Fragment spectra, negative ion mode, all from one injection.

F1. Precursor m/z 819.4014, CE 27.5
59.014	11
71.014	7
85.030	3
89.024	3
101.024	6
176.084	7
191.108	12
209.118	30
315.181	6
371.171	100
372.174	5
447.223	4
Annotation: By mass alone: 101.024 C4H5O3-, 71.014 C3H3O2-, 59.014 C2H3O2-.

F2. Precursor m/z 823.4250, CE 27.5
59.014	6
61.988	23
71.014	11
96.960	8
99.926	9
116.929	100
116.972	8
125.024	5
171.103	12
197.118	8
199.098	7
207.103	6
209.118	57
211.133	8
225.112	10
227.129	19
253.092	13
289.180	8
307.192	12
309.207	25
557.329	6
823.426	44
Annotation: By mass alone: 171.103 C9H15O3-, 125.024 C6H5O3-, 71.014 C3H3O2-, 59.014 C2H3O2-.

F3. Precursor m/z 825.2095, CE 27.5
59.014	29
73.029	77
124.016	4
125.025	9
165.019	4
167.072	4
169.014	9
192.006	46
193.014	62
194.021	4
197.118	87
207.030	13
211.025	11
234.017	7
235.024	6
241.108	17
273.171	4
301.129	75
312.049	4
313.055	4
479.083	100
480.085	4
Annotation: By mass alone: 125.025 C6H5O3-, 73.029 C3H5O2-, 59.014 C2H3O2-.

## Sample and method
Species named by the depositors: Ardisia japonica
Mass spectrometer: Q Exactive
Project: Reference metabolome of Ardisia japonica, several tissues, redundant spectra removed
